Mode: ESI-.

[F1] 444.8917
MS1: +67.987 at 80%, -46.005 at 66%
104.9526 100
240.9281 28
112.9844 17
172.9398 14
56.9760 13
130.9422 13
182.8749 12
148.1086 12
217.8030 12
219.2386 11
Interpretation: Reads as inorganic or metal-containing ion. RT = 661 s CE 40.

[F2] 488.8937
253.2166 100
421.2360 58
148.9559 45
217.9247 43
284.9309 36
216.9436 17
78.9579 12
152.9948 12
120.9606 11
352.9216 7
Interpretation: Reads as inorganic or metal-containing ion. The spectrum may be mixed. RT = 682 s CE 40.

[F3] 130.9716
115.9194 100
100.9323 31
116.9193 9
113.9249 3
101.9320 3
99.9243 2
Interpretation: Reads as inorganic or metal-containing ion. The spectrum may be mixed. RT = 686 s CE 40.

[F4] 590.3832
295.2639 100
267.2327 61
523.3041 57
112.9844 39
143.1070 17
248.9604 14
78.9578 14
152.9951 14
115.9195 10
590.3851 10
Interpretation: Likely formula C30H58NO8P ([M-H]-, ion C30H57NO8P-). The spectrum may be mixed. RT = 679 s CE 40.
Assigned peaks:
  78.9578 O3P-
  143.1070 C8H15O2-
  152.9951 C3H6O5P-
  267.2327 C17H31O2-
  295.2639 C19H35O2-
  590.3851 precursor

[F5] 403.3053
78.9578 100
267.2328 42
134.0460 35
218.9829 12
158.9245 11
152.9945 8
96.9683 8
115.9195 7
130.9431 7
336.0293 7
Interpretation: Ion formula probably C22H43O6-. This scan alone may not settle the call. Much of the strong signal is not assigned to this ion. The spectrum may be mixed. RT = 692 s CE 40.

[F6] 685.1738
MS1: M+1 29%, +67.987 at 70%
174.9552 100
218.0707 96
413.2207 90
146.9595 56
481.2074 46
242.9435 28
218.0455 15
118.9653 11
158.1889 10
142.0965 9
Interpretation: No annotation. RT = 678 s CE 40.

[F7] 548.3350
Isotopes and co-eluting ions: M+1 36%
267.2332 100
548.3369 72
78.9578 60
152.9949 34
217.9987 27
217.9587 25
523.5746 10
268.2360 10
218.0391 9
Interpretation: Ion formula probably C27H51NO8P-. RT = 668 s CE 40.
Chance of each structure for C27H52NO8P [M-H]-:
  CCCCCCCC=CCCCCCCCC(=O)OCC(O)COP(=O)(O)OCCNC(=O)CCCC 0.30
  CCCCCCCCC=CCCCCCCCCCC(=O)NCCOP(=O)(O)OCC(O)COC(C)=O 0.04
  not listed 0.66
Assigned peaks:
  78.9578 O3P-
  152.9949 C3H6O5P-
  267.2332 C17H31O2-
  548.3369 precursor

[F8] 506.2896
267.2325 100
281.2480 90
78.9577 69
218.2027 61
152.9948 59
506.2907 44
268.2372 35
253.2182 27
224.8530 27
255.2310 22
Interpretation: Likely formula C24H46NO8P ([M-H]-, ion C24H45NO8P-). RT = 664 s CE 40.
Chance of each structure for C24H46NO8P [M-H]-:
  CCCCCCCC=CCCCCCCCC(=O)OCC(O)COP(=O)(O)OCCNC(C)=O 0.13
  CCCCCCCC=CCCCCCCCC(=O)NCCOP(=O)(O)OCC(O)COC(C)=O 0.05
  not listed 0.82
Assigned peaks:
  78.9577 O3P-
  152.9948 C3H6O5P-
  255.2310 C16H31O2-
  267.2325 C17H31O2-
  281.2480 C18H33O2-
  506.2907 precursor

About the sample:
Species: Edwardsiella tarda
Mass spectrometer: Agilent 6470A
Run details: treatment: control (no arginine); medium: M9 minimal medium; material: Bacterial cells; strain: ATCC 15947; time: 5 h; sample source: Wild-type
Study: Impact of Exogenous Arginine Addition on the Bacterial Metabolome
